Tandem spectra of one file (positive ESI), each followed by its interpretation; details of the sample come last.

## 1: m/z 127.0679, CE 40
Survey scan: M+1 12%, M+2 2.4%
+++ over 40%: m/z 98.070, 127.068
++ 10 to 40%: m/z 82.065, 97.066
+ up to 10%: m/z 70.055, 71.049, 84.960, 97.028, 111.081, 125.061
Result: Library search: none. No formula scored well. Eluted at 4.6 min.

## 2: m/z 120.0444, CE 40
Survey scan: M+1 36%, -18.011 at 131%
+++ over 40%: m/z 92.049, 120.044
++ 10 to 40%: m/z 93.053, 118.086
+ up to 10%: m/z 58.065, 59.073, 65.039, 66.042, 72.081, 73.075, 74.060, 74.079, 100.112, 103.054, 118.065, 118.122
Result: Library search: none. No formula scored well. Losses from the precursor: CO to 92.049. Low-mass fragments fit 92.049 C6H6N+, 65.039 C5H5+. Eluted at 4.6 min.

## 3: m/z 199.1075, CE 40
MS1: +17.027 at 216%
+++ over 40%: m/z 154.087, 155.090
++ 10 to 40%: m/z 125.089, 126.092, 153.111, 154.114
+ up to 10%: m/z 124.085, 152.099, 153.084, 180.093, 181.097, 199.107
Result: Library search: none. No formula scored well. Losses from the precursor: CH3NO to 154.087. Low-mass fragments fit 154.087 C8H12NO2+, 126.092 C7H12NO+. Eluted at 4.6 min.

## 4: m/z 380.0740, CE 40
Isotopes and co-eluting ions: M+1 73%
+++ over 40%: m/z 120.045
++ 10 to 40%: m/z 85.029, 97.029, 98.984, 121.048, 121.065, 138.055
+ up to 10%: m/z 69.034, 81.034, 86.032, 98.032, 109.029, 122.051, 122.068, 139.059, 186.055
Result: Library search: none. No formula scored well. Low-mass fragments fit 138.055 C7H8NO2+, 121.065 C8H9O+, 97.029 C5H5O2+, 85.029 C4H5O2+. Eluted at 4.6 min.

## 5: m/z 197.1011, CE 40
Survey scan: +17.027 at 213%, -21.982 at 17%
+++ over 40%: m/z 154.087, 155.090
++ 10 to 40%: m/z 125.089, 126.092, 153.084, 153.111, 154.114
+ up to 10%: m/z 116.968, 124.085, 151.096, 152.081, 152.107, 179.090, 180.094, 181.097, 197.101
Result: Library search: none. No formula scored well. Losses from the precursor: C2H2O to 155.090, CO2 to 153.111. Eluted at 4.6 min.

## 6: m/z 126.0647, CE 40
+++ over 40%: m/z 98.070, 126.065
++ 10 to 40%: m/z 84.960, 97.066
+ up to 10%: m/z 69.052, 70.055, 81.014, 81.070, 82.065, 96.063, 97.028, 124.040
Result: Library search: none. No formula scored well. Losses from the precursor: CO to 98.070. Low-mass fragments fit 82.065 C5H8N+. Eluted at 4.7 min.

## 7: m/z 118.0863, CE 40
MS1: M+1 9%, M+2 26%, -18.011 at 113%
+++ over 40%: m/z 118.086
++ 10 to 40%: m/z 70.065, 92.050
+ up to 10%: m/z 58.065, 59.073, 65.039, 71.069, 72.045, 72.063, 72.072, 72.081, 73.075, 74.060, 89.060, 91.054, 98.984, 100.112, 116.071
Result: The ion is C5H12NO2+. Eluted at 4.7 min.

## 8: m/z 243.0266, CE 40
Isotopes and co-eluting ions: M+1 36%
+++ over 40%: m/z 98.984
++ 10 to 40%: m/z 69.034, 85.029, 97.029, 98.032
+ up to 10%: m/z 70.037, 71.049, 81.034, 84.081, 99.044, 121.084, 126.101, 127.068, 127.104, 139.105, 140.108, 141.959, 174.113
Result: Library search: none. No formula scored well. Low-mass fragments fit 99.044 C5H7O2+, 97.029 C5H5O2+, 85.029 C4H5O2+, 81.034 C5H5O+, 71.049 C4H7O+, 69.034 C4H5O+. Eluted at 4.7 min.

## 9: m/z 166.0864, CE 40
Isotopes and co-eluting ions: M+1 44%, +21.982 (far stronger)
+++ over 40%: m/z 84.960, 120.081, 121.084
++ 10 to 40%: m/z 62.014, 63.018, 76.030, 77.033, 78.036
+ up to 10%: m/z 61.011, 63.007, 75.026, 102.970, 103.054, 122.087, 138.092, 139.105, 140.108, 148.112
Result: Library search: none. No formula scored well. Losses from the precursor: CH2O2 to 120.081. Low-mass fragments fit 120.081 C8H10N+. Commonly read as 120.081 (phenylalanine immonium), though other structures fit. Eluted at 4.7 min.

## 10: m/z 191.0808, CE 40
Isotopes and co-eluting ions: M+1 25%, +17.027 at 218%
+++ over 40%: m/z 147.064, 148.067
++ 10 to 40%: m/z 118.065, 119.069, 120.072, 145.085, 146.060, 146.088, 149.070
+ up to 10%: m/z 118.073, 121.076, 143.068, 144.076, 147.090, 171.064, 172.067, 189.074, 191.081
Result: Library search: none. No formula scored well. Losses from the precursor: CH3NO to 146.060. Low-mass fragments fit 118.065 C8H8N+. Eluted at 4.7 min.

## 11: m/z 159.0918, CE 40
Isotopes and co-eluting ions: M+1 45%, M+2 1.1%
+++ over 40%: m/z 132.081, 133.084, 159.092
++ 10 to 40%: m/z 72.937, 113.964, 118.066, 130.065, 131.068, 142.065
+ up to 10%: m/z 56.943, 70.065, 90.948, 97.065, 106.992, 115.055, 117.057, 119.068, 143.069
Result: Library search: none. No formula scored well. Losses from the precursor: NH3 to 142.065, HCN to 132.081. Low-mass fragments fit 142.065 C10H8N+, 132.081 C9H10N+, 130.065 C9H8N+, 118.066 C8H8N+. Commonly read as 130.065 (indole methylene), though other structures fit. Eluted at 4.7 min.

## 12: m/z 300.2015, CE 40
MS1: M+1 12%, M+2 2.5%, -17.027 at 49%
+++ over 40%: m/z 89.060 [C4H9O2+]
++ 10 to 40%: m/z 61.011, 75.026, 120.045 [C7H6NO+ (C5H24O6 lost)], 133.086 [C6H13O3+ (C6H17NO4 lost)]
+ up to 10%: m/z 62.014, 76.030, 87.044, 90.063, 97.029 [C5H5O2+], 103.021, 121.048, 137.046, 145.032, 146.035, 163.042
Result: Best ion formula, uncertain: C12H30NO7+. Eluted at 4.7 min.
Chance of each structure for C12H26O7 [M+NH4]+: Hexaethylene glycol, OCCOCCOCCOCCOCCOCCO 30% | other 70%

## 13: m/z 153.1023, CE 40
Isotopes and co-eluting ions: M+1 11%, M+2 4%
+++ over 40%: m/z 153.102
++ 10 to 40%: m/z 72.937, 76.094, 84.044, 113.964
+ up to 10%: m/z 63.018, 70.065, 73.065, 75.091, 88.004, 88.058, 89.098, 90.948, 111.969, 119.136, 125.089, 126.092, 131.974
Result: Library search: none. No formula scored well. Losses from the precursor: HCN to 126.092. Low-mass fragments fit 84.044 C4H6NO+, 73.065 C4H9O+, 70.065 C4H8N+. Commonly read as 84.044 (glutamate or glutamine fragment), 70.065 (proline immonium), though other structures fit. Eluted at 4.7 min.

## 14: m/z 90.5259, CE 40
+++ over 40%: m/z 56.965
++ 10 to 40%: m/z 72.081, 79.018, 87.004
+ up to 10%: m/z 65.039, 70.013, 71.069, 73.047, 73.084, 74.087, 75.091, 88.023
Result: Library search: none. No formula scored well. The spectrum may be mixed. Eluted at 4.7 min.

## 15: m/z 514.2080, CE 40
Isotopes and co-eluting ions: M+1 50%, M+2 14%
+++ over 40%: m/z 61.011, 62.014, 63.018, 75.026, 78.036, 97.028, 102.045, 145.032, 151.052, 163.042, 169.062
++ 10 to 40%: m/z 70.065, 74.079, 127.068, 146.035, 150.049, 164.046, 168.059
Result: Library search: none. No formula scored well. Low-mass fragments fit 97.028 C5H5O2+, 70.065 C4H8N+. Commonly read as 70.065 (proline immonium), though other structures fit. Eluted at 4.7 min.

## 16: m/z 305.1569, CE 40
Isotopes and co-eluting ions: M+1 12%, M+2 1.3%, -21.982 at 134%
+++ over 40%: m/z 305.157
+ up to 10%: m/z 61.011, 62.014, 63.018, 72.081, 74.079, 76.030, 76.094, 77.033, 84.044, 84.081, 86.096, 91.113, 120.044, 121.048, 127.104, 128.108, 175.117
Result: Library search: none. No formula scored well. Low-mass fragments fit 86.096 C5H12N+, 84.081 C5H10N+, 84.044 C4H6NO+, 72.081 C4H10N+. Commonly read as 86.096 (leucine or isoleucine immonium), 84.081 (lysine or pipecolate immonium), 84.044 (glutamate or glutamine fragment), though other structures fit. Eluted at 4.7 min.

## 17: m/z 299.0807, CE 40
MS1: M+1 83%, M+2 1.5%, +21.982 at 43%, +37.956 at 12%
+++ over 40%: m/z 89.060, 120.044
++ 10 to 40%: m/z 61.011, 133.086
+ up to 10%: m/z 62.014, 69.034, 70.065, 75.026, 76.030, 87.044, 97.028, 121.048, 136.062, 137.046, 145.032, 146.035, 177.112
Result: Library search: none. No formula scored well. Low-mass fragments fit 133.086 C6H13O3+, 89.060 C4H9O2+. Commonly read as 133.086 (polyethylene glycol unit), 89.060 (polyethylene glycol unit), though other structures fit. Eluted at 4.7 min.

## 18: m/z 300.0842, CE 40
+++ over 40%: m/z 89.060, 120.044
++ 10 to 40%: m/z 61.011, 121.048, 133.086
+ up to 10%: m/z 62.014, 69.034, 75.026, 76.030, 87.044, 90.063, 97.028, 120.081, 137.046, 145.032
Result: Tentatively 5'-Methylthioinosine, CSCC1OC(n2cnc3c(=O)[nH]cnc32)C(O)C1O (C11H14N4O4S, [M+H]+). What was isolated is the M+1 isotope of that ion. The spectrum may be mixed. Eluted at 4.7 min.

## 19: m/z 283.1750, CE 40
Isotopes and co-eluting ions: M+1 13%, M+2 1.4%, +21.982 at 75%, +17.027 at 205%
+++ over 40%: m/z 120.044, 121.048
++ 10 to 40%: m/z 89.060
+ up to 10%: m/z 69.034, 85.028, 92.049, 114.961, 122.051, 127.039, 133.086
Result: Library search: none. No formula scored well. Low-mass fragments fit 89.060 C4H9O2+, 69.034 C4H5O+. Commonly read as 89.060 (polyethylene glycol unit), though other structures fit. Eluted at 4.7 min.

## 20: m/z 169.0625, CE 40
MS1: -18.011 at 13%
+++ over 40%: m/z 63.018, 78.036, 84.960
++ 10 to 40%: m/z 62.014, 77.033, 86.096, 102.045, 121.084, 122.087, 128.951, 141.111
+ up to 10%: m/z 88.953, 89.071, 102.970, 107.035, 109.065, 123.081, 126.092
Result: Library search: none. No formula scored well. Low-mass fragments fit 89.071 C3H9N2O+. Eluted at 4.7 min.

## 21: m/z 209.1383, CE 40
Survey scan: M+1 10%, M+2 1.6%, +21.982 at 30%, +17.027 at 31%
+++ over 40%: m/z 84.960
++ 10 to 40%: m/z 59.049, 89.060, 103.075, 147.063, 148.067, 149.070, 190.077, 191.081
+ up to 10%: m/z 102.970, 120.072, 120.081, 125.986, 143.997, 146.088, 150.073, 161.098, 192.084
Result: Best ion formula, uncertain: C9H21O5+. Some main peaks are unassigned, so the spectrum may be mixed. Eluted at 4.7 min.

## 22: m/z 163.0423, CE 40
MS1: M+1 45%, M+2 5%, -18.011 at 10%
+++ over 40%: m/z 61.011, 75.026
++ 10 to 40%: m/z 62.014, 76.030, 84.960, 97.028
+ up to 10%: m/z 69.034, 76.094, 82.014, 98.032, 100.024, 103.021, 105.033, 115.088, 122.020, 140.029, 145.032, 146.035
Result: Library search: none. No formula scored well. Low-mass fragments fit 69.034 C4H5O+. Eluted at 4.7 min.

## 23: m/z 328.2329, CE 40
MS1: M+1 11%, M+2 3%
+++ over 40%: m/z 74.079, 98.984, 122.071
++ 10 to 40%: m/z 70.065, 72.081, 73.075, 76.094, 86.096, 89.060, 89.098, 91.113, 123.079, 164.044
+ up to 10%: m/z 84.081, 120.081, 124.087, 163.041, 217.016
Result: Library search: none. No formula scored well. Low-mass fragments fit 122.071 C6H8N3+, 120.081 C8H10N+, 89.060 C4H9O2+, 86.096 C5H12N+, 84.081 C5H10N+, 72.081 C4H10N+, 70.065 C4H8N+. Commonly read as 70.065 (proline immonium), though other structures fit. Eluted at 4.7 min.

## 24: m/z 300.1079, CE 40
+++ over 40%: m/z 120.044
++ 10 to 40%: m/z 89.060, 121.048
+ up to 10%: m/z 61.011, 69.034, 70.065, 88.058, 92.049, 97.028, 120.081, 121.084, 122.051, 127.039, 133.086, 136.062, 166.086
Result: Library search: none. No formula scored well. Losses from the precursor: C6H12O6 to 120.044. Low-mass fragments fit 133.086 C6H13O3+, 120.081 C8H10N+, 89.060 C4H9O2+, 69.034 C4H5O+. Commonly read as 89.060 (polyethylene glycol unit), though other structures fit. The spectrum may be mixed. Eluted at 4.7 min.

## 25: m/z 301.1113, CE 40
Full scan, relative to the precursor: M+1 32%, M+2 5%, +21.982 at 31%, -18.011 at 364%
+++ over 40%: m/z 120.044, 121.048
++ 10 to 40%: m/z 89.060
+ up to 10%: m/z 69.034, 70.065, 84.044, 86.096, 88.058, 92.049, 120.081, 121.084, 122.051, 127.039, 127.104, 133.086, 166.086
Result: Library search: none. No formula scored well. Low-mass fragments fit 133.086 C6H13O3+, 120.081 C8H10N+, 89.060 C4H9O2+, 69.034 C4H5O+. Commonly read as 89.060 (polyethylene glycol unit), though other structures fit. Eluted at 4.7 min.

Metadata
Species: Caenorhabditis elegans
Method: positive mode
Extract: Unfractionated
Treatment: heat shock
Title: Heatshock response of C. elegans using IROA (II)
